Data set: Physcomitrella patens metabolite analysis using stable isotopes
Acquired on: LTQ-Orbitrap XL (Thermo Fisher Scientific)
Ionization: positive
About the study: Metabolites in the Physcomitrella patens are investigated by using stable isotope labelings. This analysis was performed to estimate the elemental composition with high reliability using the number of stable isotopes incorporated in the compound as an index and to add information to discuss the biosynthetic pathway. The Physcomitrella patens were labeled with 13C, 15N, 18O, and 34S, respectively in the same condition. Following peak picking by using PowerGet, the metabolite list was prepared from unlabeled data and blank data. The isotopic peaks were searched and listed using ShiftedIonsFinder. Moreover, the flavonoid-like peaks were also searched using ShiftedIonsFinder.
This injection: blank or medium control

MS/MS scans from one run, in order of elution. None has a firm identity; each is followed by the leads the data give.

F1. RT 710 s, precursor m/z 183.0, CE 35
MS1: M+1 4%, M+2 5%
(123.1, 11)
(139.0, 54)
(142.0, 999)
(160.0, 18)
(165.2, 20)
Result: Likely inorganic or metal-containing ion. A better scan would help confirm this. Estimated probability 0.78.

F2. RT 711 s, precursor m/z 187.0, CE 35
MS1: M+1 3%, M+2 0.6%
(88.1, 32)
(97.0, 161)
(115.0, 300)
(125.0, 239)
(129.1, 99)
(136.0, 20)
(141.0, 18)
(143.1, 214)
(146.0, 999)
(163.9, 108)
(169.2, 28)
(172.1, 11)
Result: Likely inorganic or metal-containing ion. A better scan would help confirm this. Estimated probability 0.78.

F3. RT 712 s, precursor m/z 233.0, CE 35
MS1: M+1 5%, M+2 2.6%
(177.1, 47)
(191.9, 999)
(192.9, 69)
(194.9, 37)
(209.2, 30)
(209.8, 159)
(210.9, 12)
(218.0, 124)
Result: Likely inorganic or metal-containing ion. Estimated probability 0.65.

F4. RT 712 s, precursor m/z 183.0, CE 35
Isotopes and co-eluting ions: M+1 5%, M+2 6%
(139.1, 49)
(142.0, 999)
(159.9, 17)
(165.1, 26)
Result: Likely inorganic or metal-containing ion. A better scan would help confirm this. Estimated probability 0.78.

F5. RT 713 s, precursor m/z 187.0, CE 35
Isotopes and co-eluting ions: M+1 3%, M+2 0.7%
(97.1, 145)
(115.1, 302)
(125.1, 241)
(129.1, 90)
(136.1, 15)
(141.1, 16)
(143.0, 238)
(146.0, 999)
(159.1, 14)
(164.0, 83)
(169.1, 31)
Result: Likely inorganic or metal-containing ion. A better scan would help confirm this. Estimated probability 0.78.

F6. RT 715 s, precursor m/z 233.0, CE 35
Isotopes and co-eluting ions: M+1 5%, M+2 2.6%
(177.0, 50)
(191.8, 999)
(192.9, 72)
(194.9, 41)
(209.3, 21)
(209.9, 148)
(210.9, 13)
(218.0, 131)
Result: Likely inorganic or metal-containing ion. A better scan would help confirm this. Estimated probability 0.78.

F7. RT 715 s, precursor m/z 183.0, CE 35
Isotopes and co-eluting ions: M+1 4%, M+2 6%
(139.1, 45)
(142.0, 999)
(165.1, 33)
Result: Likely inorganic or metal-containing ion. A better scan would help confirm this. Estimated probability 0.78.

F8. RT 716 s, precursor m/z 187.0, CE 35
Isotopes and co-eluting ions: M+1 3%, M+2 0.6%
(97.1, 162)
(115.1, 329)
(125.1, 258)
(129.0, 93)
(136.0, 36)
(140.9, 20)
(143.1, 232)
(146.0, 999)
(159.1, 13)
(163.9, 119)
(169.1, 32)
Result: Likely inorganic or metal-containing ion. A better scan would help confirm this. Estimated probability 0.78.

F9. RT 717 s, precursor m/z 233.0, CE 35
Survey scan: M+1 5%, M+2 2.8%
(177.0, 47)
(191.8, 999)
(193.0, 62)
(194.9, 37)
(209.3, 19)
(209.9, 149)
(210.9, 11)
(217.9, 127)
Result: Likely inorganic or metal-containing ion. Estimated probability 0.80.

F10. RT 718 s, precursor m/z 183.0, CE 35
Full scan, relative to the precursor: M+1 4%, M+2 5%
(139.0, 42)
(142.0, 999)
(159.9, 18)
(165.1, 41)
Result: Likely inorganic or metal-containing ion. A better scan would help confirm this. Estimated probability 0.78.

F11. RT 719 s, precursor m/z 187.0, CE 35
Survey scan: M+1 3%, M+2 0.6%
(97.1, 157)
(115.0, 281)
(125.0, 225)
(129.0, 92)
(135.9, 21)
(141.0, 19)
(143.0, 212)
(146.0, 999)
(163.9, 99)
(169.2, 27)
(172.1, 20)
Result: Likely inorganic or metal-containing ion. A better scan would help confirm this. Estimated probability 0.78.

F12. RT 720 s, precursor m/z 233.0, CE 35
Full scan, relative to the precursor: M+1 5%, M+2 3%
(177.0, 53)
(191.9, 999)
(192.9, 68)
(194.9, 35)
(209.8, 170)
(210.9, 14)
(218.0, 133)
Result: Likely inorganic or metal-containing ion. Estimated probability 0.65.

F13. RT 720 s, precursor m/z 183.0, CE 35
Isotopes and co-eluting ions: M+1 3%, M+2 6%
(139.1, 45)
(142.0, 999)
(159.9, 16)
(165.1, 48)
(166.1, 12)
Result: Likely inorganic or metal-containing ion. A better scan would help confirm this. Estimated probability 0.78.

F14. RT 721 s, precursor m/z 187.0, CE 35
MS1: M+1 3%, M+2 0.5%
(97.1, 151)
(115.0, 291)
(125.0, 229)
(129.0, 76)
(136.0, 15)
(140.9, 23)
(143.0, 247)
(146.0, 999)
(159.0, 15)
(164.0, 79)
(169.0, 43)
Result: Likely inorganic or metal-containing ion. A better scan would help confirm this. Estimated probability 0.78.

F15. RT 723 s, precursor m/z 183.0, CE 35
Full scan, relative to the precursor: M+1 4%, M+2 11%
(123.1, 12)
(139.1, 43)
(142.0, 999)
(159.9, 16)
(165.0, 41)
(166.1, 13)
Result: Likely inorganic or metal-containing ion. A better scan would help confirm this. Estimated probability 0.78.
